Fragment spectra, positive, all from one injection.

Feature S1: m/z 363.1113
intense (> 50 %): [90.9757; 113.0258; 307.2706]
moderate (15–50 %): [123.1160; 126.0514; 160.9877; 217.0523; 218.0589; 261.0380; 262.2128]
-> Neutral losses: C6H10O4 to 217.0523. No formula scored well. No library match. Retention time: 19.5 min.

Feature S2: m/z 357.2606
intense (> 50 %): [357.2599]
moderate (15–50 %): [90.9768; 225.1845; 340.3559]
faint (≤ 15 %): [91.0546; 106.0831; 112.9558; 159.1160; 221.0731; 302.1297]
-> No formula scored well. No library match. Retention time: 19.5 min.

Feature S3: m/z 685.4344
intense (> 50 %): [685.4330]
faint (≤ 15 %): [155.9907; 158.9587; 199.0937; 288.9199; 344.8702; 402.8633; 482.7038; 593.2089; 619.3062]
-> Composition C42H63NaO4P+; not identified further. This ion alone may not settle the call. Retention time: 19.5 min.

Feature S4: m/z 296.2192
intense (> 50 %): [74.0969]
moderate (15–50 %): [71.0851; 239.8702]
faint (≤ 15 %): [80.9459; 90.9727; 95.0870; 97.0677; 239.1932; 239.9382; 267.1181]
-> No formula scored well. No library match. Retention time: 19.5 min.

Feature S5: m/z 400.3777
intense (> 50 %): [311.2941 [C20H39O2+ (loss of C4H11NO)]]
moderate (15–50 %): [312.2981]
faint (≤ 15 %): [69.0706; 71.0859; 98.9852; 111.1143; 214.0305; 218.9206; 313.3073; 400.3759 [precursor]]
-> Best ion formula, uncertain: C24H50NO3+. A better scan would help confirm this. Retention time: 19.7 min.
Ranked candidates for C24H50NO3 [M]+: 33% 2-hydroxyethyl-dimethyl-(2-octadecanoyloxyethyl)azanium, CCCCCCCCCCCCCCCCCC(=O)OCC[N+](C)(C)CCO; 67% not listed

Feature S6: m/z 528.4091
intense (> 50 %): [71.0854 [C5H11+]; 85.1015 [C6H13+]; 133.0848 [C6H13O3+]]
moderate (15–50 %): [89.0611; 344.2253; 511.3810 [C26H55O9+ (loss of NH3)]]
faint (≤ 15 %): [146.0795; 179.1044; 239.1499 [C10H23O6+]; 371.2192]
-> Tentatively CCCCCCCCCCOCCOCCOCCOCCOCCOCCOCCOCCO or a related isomer (C26H54O9, [M+NH4]+). Likely class: Organooxygen compounds. Retention time: 19.7 min.
Ranked candidates for C26H54O9 [M+NH4]+: 51% CCCCCCCCCCOCCOCCOCCOCCOCCOCCOCCOCCO; 49% not listed

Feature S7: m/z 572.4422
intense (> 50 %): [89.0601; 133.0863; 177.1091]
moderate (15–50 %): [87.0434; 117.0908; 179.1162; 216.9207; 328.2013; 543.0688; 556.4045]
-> No formula scored well. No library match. Retention time: 19.7 min.

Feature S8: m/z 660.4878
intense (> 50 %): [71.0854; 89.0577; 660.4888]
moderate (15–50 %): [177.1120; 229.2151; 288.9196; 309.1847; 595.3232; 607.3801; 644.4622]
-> Best ion formula, uncertain: C32H70NO12+. Some main peaks are unassigned, so the spectrum may be mixed. Retention time: 19.8 min.

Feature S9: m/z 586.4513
intense (> 50 %): [89.0599 [C4H9O2+]; 569.4231 [C29H61O10+ (loss of NH3)]]
moderate (15–50 %): [71.0844; 85.1018 [C6H13+]; 99.1170 [C7H15+]; 133.0861 [C6H13O3+]; 177.1119 [C8H17O4+]; 415.2543 [C18H39O10+]; 570.4252; 586.4478 [precursor]]
-> C29H64NO10+; most likely C29H60O10 as [M+NH4]+. No structure assigned. Retention time: 20.0 min.

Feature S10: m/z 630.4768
intense (> 50 %): [85.1014 [C6H13+]; 89.0595 [C4H9O2+]; 133.0855 [C6H13O3+]; 177.1120 [C8H17O4+]; 613.4459; 630.4796 [precursor]]
moderate (15–50 %): [71.0855 [C5H11+]; 99.1173 [C7H15+]; 221.1387 [C10H21O5+]; 459.2745]
-> C31H68NO11+; most likely C31H64O11 as [M+NH4]+. No structure assigned. Retention time: 20.1 min.
Ranked candidates for C31H64O11 [M+NH4]+: 48% CCCCCCCCCCCOCCOCCOCCOCCOCCOCCOCCOCCOCCOCCO; 52% not listed

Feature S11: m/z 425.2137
intense (> 50 %): [425.2152 [precursor]]
moderate (15–50 %): [90.9774; 365.1921 [C16H25N6O4+ (loss of C2H4O2)]; 366.1943]
faint (≤ 15 %): [95.0817; 189.0468; 223.0911; 281.1355 [C11H17N6O3+]; 305.1054; 383.1982]
-> [M+NH4]+ of C18H25N5O6; probably CC(C)C(=O)Nc1nc2c(ncn2C2CC(OC(=O)C(C)C)C(CO)O2)c(=O)[nH]1 or a near isomer. Retention time: 20.1 min.
Ranked candidates for C18H25N5O6 [M+NH4]+: 43% CC(C)C(=O)Nc1nc2c(ncn2C2CC(OC(=O)C(C)C)C(CO)O2)c(=O)[nH]1; 57% not listed

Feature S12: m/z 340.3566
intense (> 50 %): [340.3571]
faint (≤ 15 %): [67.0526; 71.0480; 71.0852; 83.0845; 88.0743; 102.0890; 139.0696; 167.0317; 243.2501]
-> Best ion formula, uncertain: C22H46NO+. The call may need more than this one scan. Retention time: 20.1 min.

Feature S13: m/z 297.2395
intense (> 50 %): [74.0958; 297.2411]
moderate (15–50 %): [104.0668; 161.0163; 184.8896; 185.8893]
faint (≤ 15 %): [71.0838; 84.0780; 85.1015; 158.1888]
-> No formula scored well. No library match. Retention time: 20.2 min.

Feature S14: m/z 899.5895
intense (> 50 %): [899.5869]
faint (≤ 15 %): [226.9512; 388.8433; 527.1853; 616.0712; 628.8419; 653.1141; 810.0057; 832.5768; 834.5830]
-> Best ion formula, uncertain: C43H88NaO17+. This ion alone may not settle the call. Retention time: 20.2 min.

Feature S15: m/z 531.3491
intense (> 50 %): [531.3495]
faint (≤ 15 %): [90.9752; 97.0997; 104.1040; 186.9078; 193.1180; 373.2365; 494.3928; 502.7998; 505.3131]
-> Best ion formula, uncertain: C26H52NaO9+. This ion alone may not settle the call. Retention time: 20.3 min.

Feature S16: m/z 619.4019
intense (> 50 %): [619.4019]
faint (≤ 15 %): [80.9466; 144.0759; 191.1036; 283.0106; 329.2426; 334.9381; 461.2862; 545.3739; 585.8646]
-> Composition C30H60NaO11+; not identified further. This ion alone may not settle the call. Retention time: 20.3 min.

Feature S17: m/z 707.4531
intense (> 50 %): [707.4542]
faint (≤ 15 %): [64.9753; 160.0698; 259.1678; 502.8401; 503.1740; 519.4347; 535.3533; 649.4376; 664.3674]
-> Best ion formula, uncertain: C34H68NaO13+. This ion alone may not settle the call. Retention time: 20.4 min.

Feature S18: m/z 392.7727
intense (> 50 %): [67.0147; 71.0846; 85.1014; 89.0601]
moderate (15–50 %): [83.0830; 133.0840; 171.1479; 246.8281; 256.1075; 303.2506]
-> No formula scored well. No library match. Retention time: 20.4 min.

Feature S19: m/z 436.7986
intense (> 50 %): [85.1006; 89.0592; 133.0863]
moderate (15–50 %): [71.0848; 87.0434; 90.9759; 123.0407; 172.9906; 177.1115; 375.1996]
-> No formula scored well. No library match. Retention time: 20.5 min.

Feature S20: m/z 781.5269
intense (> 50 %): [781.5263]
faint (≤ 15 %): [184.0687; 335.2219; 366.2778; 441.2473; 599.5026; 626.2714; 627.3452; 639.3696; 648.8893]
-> Best ion formula, uncertain: C38H78NaO14+. This ion alone may not settle the call. Retention time: 20.5 min.

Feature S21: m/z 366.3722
intense (> 50 %): [70.0719; 83.0854 [C6H11+]; 95.0854 [C7H11+]]
moderate (15–50 %): [69.0699 [C5H9+]; 85.1001 [C6H13+]; 97.1004 [C7H13+]; 109.1023; 111.1172 [C8H15+]; 121.1016 [C9H13+]; 126.0981]
-> A weak lead: FA 24:1 amide, C24H47NO, [M+H]+. Retention time: 20.6 min.

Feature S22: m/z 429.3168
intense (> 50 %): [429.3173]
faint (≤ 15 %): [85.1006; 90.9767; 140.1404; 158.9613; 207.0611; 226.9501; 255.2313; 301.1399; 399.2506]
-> No formula scored well. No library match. Retention time: 20.7 min.

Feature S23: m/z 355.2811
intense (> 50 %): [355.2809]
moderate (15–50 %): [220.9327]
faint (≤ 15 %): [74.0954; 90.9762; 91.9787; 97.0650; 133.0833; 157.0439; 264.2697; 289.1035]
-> No formula scored well. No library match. Retention time: 20.7 min.

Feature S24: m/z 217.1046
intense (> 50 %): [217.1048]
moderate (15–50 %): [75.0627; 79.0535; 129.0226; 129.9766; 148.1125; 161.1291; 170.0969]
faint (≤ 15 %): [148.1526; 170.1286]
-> No formula scored well. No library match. Retention time: 20.7 min.

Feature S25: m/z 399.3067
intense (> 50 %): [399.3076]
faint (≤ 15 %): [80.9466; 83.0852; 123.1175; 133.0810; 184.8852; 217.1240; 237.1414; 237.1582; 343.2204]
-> No formula scored well. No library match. Retention time: 20.7 min.

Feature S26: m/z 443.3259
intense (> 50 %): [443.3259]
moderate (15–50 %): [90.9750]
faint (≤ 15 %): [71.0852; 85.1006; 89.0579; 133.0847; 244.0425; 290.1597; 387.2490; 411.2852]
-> No formula scored well. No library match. Retention time: 20.8 min.

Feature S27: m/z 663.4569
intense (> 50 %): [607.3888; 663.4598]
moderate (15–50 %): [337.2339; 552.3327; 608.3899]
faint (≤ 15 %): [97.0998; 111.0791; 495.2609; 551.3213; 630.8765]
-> No formula scored well. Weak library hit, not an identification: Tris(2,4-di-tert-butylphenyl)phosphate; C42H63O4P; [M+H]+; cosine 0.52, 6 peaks. Retention time: 20.8 min.

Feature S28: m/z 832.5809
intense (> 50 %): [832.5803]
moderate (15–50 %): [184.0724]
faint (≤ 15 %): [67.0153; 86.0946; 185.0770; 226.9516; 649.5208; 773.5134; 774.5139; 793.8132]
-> Best ion formula, uncertain: C46H84NNaO8P+. Retention time: 20.8 min.

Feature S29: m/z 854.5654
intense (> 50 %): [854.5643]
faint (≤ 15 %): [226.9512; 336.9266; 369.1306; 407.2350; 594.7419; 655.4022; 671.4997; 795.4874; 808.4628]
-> Best ion formula, uncertain: C48H82NNaO8P+. Retention time: 20.8 min.

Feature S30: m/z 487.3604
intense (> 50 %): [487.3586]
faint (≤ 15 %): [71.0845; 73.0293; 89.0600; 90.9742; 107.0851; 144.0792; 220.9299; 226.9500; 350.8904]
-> No formula scored well. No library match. Retention time: 20.9 min.

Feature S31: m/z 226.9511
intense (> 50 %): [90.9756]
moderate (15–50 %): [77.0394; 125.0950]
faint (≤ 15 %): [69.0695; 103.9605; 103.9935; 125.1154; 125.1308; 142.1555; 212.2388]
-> No formula scored well. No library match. Retention time: 21.0 min.

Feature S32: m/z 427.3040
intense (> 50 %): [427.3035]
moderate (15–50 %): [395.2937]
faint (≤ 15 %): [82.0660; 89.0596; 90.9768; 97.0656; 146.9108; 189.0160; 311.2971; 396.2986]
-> No formula scored well. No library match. Retention time: 21.0 min.

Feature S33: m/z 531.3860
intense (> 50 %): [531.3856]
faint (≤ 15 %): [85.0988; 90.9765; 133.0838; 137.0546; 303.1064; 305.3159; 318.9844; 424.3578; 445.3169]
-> Best ion formula, uncertain: C27H56NaO8+. A better scan would help confirm this. Retention time: 21.1 min.

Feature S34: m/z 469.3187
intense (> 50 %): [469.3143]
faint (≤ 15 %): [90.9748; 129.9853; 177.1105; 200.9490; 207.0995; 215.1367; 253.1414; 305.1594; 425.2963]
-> No formula scored well. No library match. Retention time: 21.1 min.

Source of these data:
Species: Homo sapiens
Instrument: 6540 Q-TOF LC/MS
Study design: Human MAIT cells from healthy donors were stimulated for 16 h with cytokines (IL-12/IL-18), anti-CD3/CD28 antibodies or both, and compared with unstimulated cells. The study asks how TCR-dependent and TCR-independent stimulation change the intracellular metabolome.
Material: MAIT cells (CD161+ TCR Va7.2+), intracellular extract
Treatment: IL-12/IL-18 cytokines
Time: 16 h
Data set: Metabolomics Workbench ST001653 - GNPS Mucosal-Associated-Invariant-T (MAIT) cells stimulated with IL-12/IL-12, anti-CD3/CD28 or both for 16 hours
